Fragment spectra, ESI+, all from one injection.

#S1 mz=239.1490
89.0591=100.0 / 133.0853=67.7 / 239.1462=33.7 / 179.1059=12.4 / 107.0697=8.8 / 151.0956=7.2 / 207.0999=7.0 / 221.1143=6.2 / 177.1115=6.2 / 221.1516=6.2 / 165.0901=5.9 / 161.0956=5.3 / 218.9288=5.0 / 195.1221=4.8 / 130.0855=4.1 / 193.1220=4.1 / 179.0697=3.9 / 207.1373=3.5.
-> Likely pentaethylene glycol, OCCOCCOCCOCCOCCO or a close isomer (C10H22O6, [M+H]+). Retention time: 14.9 min.
Structure candidates for C10H22O6 [M+H]+, most likely first: pentaethylene glycol, OCCOCCOCCOCCOCCO 43%; something else 57%
Annotated peaks: m/z 89.0591 C4H9O2+; m/z 107.0697 C4H11O3+; m/z 133.0853 C6H13O3+; m/z 151.0956 C6H15O4+ loss of C4H8O2; m/z 177.1115 C8H17O4+ loss of C2H6O2; m/z 195.1221 C8H19O5+ loss of C2H4O; m/z 239.1462 C10H23O6+ (precursor)

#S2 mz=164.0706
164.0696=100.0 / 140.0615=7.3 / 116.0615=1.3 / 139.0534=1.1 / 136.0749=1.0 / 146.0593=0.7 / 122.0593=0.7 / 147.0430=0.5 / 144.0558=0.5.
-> Ion formula probably C9H10NO2+. Retention time: 15.3 min.

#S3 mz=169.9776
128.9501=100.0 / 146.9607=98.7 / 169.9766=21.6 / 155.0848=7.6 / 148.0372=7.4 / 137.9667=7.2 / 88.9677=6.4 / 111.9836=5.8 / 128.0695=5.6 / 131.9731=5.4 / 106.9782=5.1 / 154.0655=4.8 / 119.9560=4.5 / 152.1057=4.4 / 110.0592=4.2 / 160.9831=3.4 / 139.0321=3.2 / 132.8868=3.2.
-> Likely inorganic or metal-containing ion. Retention time: 14.0 min.

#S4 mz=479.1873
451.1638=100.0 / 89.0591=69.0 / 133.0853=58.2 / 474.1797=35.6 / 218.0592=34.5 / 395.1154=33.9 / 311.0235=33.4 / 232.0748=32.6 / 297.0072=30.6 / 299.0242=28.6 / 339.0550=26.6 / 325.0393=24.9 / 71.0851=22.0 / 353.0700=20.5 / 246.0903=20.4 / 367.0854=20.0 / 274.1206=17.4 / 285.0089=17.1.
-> By mass alone: 133.0853 C6H13O3+, 89.0591 C4H9O2+, 71.0851 C5H11+. Commonly read as 133.0853 (polyethylene glycol unit), 89.0591 (polyethylene glycol unit), though other structures fit. Retention time: 11.8 min.

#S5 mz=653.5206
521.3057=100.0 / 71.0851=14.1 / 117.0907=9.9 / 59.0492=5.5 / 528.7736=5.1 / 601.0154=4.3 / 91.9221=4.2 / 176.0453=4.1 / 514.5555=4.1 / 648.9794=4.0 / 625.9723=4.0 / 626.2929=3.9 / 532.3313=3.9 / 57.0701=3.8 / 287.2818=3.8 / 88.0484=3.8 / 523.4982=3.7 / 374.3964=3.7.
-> Ion formula probably C35H73O10+. A better scan would help confirm this. Retention time: 11.1 min.

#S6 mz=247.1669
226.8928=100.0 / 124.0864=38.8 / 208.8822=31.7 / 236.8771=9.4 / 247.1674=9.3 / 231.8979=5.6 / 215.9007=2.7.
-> Likely inorganic or metal-containing ion. A better scan would help confirm this. Retention time: 13.9 min.

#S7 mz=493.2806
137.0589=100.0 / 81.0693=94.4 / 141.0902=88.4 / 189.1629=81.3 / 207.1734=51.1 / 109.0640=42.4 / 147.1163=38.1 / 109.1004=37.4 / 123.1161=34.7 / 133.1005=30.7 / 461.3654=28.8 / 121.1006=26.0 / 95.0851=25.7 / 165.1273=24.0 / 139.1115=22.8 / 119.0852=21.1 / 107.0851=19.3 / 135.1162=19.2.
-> Ion formula probably C27H41O8+. A better scan would help confirm this. Retention time: 11.7 min.
Annotated peaks: m/z 81.0693 C6H9+; m/z 95.0851 C7H11+; m/z 107.0851 C8H11+; m/z 109.0640 C7H9O+; m/z 109.1004 C8H13+; m/z 119.0852 C9H11+; m/z 121.1006 C9H13+; m/z 123.1161 C9H15+; m/z 133.1005 C10H13+; m/z 135.1162 C10H15+; m/z 137.0589 C8H9O2+; m/z 139.1115 C9H15O+; m/z 141.0902 C8H13O2+; m/z 147.1163 C11H15+; m/z 165.1273 C11H17O+; m/z 189.1629 C14H21+; m/z 207.1734 C14H23O+

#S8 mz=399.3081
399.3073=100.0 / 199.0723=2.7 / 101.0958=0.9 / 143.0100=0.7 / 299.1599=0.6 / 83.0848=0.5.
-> By mass alone: 101.0958 C6H13O+, 83.0848 C6H11+. Tentative formulas, best first: C21H44NaO5+ (score 0.11, explains 85%). Retention time: 13.2 min.

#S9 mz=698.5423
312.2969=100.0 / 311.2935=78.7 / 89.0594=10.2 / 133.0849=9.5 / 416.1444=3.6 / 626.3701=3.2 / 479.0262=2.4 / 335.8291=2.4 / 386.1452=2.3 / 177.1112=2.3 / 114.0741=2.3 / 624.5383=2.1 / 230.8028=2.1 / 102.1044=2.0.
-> Composition C36H76NO11+; not identified further. A better scan would help confirm this. Much of the strong signal is not assigned to this ion. Retention time: 11.2 min.

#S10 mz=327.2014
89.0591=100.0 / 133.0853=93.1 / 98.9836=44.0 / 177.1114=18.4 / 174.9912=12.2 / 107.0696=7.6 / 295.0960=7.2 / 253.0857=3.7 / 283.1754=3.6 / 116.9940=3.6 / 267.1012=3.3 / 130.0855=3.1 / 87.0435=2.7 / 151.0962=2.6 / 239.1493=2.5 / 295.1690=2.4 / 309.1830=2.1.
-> Likely heptaethylene glycol, OCCOCCOCCOCCOCCOCCOCCO or a close isomer (C14H30O8, [M+H]+). Retention time: 14.9 min.
Structure candidates for C14H30O8 [M+H]+, most likely first: heptaethylene glycol, OCCOCCOCCOCCOCCOCCOCCO 44%; something else 56%
Annotated peaks: m/z 89.0591 C4H9O2+; m/z 107.0696 C4H11O3+; m/z 133.0853 C6H13O3+; m/z 177.1114 C8H17O4+

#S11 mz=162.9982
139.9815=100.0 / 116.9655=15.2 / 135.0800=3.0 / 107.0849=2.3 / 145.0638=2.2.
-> Likely inorganic or metal-containing ion. Retention time: 14.2 min.

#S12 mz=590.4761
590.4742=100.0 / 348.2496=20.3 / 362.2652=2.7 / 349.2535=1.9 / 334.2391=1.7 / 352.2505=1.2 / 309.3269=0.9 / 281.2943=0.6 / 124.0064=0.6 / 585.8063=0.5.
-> Ion formula probably C34H65NNaO5+. A better scan would help confirm this. Retention time: 13.7 min.
Structure candidates for C34H65NO5 [M+Na]+, most likely first: CC(C)CCCCCCCCCCCC(=O)OC(CCCCCCCCCCCC(C)C)CC(=O)NCC(=O)O 28%; something else 72%
Annotated peaks: m/z 348.2496 C19H35NNaO3+; m/z 362.2652 C20H37NNaO3+; m/z 590.4742 C34H65NNaO5+ (precursor)

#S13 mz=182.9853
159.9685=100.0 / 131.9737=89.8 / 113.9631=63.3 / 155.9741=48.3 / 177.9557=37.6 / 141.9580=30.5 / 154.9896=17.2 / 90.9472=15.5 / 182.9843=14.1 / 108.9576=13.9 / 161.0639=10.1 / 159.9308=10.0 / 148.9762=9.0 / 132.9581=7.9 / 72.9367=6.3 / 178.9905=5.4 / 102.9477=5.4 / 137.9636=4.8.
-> Likely inorganic or metal-containing ion. Retention time: 14.0 min.

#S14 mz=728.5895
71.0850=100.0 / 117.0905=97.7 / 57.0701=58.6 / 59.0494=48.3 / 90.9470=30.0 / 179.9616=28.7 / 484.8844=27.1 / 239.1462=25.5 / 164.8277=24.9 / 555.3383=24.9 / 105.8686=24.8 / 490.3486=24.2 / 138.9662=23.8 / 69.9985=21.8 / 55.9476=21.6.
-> Likely formula C38H78O11 ([M+NH4]+, ion C38H82NO11+). A better scan would help confirm this. Retention time: 11.3 min.
Structure candidates for C38H78O11 [M+NH4]+, most likely first: CCCCCCCCOC(C)COC(C)COC(C)COC(C)COC(C)COC(C)COC(C)COC(C)COC(C)COC(C)CO 11%; CCCCCCCCOCC(C)OCC(C)OCC(C)OCC(C)OCC(C)OCC(C)OCC(C)OCC(C)OCC(C)OCC(C)O (in silico) 7%; something else 82%
Annotated peaks: m/z 57.0701 C4H9+; m/z 59.0494 C3H7O+; m/z 71.0850 C5H11+; m/z 117.0905 C6H13O2+

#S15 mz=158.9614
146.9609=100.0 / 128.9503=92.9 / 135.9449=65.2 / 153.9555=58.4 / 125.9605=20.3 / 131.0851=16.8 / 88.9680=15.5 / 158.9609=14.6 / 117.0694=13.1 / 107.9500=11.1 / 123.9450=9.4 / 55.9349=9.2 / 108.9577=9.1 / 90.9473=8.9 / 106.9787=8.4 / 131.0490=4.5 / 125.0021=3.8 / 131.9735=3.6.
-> Likely inorganic or metal-containing ion. Retention time: 14.6 min.

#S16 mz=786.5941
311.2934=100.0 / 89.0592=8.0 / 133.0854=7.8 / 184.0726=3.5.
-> [M+NH4]+ of C40H80O13; a weak lead is CCCCCCCCCCCCCCCCCC(=O)OCCOCCOCCOCCOCCOCCOCCOCCOCCOCCOCCO or something close to it. Retention time: 11.2 min.
Structure candidates for C40H80O13 [M+NH4]+, most likely first: CCCCCCCCCCCCCCCCCC(=O)OCCOCCOCCOCCOCCOCCOCCOCCOCCOCCOCCO 67%; something else 33%
Annotated peaks: m/z 89.0592 C4H9O2+; m/z 133.0854 C6H13O3+; m/z 311.2934 C20H39O2+

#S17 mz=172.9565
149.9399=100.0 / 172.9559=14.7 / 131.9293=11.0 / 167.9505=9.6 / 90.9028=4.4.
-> Likely inorganic or metal-containing ion. Retention time: 14.0 min.

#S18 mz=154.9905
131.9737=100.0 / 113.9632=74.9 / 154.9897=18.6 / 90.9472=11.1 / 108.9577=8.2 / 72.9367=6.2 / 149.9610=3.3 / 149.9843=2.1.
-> Likely inorganic or metal-containing ion. Retention time: 14.0 min.

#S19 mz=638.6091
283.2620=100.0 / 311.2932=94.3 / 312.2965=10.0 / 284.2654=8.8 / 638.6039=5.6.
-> Ion formula probably C40H80NO4+. Retention time: 13.6 min.
Annotated peaks: m/z 283.2620 C18H35O2+; m/z 311.2932 C20H39O2+; m/z 638.6039 C40H80NO4+ (precursor)

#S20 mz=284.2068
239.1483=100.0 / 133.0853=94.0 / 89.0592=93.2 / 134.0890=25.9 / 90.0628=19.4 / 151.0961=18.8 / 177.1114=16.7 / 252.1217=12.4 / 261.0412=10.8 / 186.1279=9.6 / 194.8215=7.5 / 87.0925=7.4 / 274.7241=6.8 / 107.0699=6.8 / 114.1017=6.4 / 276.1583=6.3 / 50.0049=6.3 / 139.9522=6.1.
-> [M+NH4]+ of C12H26O6; best candidate, uncertain: 3,6,9,12,15-Pentaoxaheptadecan-1-ol, CCOCCOCCOCCOCCOCCO. Likely class: Organooxygen compounds. A better scan would help confirm this. Retention time: 15.0 min.
Structure candidates for C12H26O6 [M+NH4]+, most likely first: 3,6,9,12,15-Pentaoxaheptadecan-1-ol, CCOCCOCCOCCOCCOCCO 50%; something else 50%
Annotated peaks: m/z 89.0592 C4H9O2+; m/z 107.0699 C4H11O3+; m/z 133.0853 C6H13O3+; m/z 151.0961 C6H15O4+; m/z 239.1483 C10H23O6+ loss of C2H7N

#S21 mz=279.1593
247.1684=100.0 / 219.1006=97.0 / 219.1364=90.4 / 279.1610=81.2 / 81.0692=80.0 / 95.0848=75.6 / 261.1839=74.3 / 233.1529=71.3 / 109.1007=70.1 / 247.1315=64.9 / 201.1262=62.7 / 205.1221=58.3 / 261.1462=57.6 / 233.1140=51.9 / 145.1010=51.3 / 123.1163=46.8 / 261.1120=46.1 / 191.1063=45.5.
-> Composition C16H23O4+; not identified further. Retention time: 15.2 min.
Annotated peaks: m/z 81.0692 C6H9+; m/z 95.0848 C7H11+; m/z 109.1007 C8H13+; m/z 123.1163 C9H15+; m/z 145.1010 C11H13+; m/z 191.1063 C12H15O2+ loss of C4H8O2; m/z 201.1262 C14H17O+ loss of C2H6O3; m/z 205.1221 C13H17O2+ loss of C3H6O2; m/z 219.1006 C13H15O3+ loss of C3H8O; m/z 219.1364 C14H19O2+ loss of C2H4O2; m/z 233.1529 C15H21O2+ loss of CH2O2; m/z 247.1315 C15H19O3+ loss of CH4O; m/z 279.1610 C16H23O4+ (precursor)

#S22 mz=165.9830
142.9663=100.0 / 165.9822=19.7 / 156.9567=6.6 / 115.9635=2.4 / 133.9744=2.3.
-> Likely inorganic or metal-containing ion. Retention time: 14.1 min.

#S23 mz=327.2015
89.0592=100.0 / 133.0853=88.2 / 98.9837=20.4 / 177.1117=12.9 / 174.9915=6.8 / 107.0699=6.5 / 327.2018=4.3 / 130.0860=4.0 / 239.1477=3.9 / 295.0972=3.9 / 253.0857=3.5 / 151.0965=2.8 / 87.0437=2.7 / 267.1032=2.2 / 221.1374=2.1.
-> Likely heptaethylene glycol, OCCOCCOCCOCCOCCOCCOCCO or a close isomer (C14H30O8, [M+H]+). Retention time: 14.1 min.
Structure candidates for C14H30O8 [M+H]+, most likely first: heptaethylene glycol, OCCOCCOCCOCCOCCOCCOCCO 44%; something else 56%
Annotated peaks: m/z 89.0592 C4H9O2+; m/z 107.0699 C4H11O3+; m/z 133.0853 C6H13O3+; m/z 177.1117 C8H17O4+; m/z 327.2018 C14H31O8+ (precursor)

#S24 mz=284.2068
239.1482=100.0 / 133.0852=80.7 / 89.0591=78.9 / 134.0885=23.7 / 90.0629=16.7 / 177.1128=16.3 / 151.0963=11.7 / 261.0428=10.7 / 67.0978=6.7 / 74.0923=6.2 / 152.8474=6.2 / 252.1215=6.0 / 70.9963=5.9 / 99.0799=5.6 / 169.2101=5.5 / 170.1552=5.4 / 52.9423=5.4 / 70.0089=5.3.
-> Likely formula C12H26O6 ([M+NH4]+, ion C12H30NO6+). Likely class: Organooxygen compounds. A better scan would help confirm this. Retention time: 14.6 min.
Structure candidates for C12H26O6 [M+NH4]+, most likely first: 3,6,9,12,15-Pentaoxaheptadecan-1-ol, CCOCCOCCOCCOCCOCCO 44%; something else 56%
Annotated peaks: m/z 89.0591 C4H9O2+; m/z 99.0799 C6H11O+; m/z 133.0852 C6H13O3+; m/z 151.0963 C6H15O4+; m/z 239.1482 C10H23O6+ loss of C2H7N

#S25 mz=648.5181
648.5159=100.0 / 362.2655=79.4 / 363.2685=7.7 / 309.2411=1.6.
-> Ion formula probably C37H71NNaO6+. Retention time: 13.9 min.
Annotated peaks: m/z 362.2655 C20H37NNaO3+; m/z 648.5159 C37H71NNaO6+ (precursor)

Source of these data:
Source given for the study: environmental samples
MS platform: LTQ Orbitrap Elite
Run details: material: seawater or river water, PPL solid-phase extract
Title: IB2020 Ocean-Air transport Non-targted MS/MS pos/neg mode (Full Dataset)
